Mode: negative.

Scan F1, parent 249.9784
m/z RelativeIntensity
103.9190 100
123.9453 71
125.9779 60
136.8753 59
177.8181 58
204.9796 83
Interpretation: Likely inorganic or metal-containing ion. A better scan would help confirm this. It comes off at 7.6 min. CE 21.5.

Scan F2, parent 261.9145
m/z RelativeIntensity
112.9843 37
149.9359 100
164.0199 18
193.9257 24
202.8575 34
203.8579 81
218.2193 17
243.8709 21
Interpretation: Likely inorganic or metal-containing ion. It comes off at 7.6 min. CE 21.5.

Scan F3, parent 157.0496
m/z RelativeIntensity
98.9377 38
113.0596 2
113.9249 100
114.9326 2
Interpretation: Likely inorganic or metal-containing ion. The spectrum may be mixed. It comes off at 7.6 min. CE 21.5.

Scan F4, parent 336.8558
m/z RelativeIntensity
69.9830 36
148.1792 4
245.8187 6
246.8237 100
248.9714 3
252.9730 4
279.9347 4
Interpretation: Likely inorganic or metal-containing ion. It comes off at 7.6 min. CE 21.5.

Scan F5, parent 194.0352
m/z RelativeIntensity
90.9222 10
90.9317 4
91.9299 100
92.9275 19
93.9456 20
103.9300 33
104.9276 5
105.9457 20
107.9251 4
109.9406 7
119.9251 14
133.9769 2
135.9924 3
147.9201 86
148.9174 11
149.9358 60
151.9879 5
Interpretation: Likely inorganic or metal-containing ion. The spectrum may be mixed. It comes off at 7.6 min. CE 21.5.

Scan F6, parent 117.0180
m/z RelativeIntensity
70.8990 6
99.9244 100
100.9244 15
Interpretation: Likely inorganic or metal-containing ion. The spectrum may be mixed. It comes off at 7.6 min. CE 21.5.

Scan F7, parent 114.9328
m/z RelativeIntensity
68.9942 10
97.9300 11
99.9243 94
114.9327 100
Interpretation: Likely inorganic or metal-containing ion. A better scan would help confirm this. It comes off at 7.6 min. CE 21.5.

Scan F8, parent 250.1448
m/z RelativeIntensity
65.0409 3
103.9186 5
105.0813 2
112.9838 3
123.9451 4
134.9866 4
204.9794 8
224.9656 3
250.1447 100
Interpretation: Likely inorganic or metal-containing ion. It comes off at 7.6 min. CE 21.5.

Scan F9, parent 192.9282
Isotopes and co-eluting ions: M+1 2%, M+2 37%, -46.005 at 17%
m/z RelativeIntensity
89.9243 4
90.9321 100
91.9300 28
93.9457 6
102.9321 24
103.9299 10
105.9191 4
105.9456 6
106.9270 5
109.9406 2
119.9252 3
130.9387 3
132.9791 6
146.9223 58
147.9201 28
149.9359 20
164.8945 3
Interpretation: Likely inorganic or metal-containing ion. It comes off at 7.6 min. CE 21.5.

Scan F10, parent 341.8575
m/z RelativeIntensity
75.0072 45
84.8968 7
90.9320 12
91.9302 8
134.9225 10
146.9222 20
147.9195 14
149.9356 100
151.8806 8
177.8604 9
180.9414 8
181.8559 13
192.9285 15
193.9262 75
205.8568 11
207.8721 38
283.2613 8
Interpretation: Likely inorganic or metal-containing ion. It comes off at 7.6 min. CE 21.5.

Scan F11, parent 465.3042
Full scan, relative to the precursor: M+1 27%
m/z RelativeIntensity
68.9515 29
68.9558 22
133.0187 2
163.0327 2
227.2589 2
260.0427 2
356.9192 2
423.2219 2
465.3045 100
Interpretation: Ion formula probably C27H45O4S-. A better scan would help confirm this. It comes off at 7.6 min. CE 21.5.

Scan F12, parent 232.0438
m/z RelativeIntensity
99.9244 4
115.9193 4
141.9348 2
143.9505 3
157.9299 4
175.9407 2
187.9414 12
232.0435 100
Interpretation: Likely inorganic or metal-containing ion. It comes off at 7.6 min. CE 21.5.

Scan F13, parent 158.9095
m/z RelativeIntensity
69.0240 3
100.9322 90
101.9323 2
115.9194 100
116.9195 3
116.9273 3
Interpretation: Likely inorganic or metal-containing ion. The spectrum may be mixed. It comes off at 7.6 min. CE 21.5.

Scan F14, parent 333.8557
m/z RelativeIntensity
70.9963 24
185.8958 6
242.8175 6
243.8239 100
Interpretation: Likely inorganic or metal-containing ion. A better scan would help confirm this. It comes off at 7.6 min. CE 21.5.

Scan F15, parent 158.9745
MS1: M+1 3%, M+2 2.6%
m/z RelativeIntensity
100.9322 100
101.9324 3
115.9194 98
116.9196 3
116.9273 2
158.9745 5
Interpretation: Likely inorganic or metal-containing ion. It comes off at 7.6 min. CE 21.5.

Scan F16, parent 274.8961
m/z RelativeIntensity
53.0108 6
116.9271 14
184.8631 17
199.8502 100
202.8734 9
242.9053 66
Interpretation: Likely inorganic or metal-containing ion. It comes off at 7.6 min. CE 21.5.

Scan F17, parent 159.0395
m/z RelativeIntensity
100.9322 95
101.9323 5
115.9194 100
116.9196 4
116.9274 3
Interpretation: Likely inorganic or metal-containing ion. The spectrum may be mixed. It comes off at 7.6 min. CE 21.5.

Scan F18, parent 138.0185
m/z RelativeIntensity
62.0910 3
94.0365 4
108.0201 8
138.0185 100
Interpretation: Likely inorganic or metal-containing ion. A better scan would help confirm this. It comes off at 7.6 min. CE 21.5.

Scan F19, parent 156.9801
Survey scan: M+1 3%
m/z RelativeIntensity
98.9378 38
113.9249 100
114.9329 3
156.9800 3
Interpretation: Likely inorganic or metal-containing ion. It comes off at 7.6 min. CE 21.5.

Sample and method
Source: Solanum lycopersicum
Mass spectrometer: Thermo Q Exactive Plus Orbitrap
Method: C30 reversed phase, negative mode
Material: roots
Treatment: hypoxia (48 h waterlogging)
Extract: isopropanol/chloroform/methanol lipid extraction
Strain: Moneymaker
Sample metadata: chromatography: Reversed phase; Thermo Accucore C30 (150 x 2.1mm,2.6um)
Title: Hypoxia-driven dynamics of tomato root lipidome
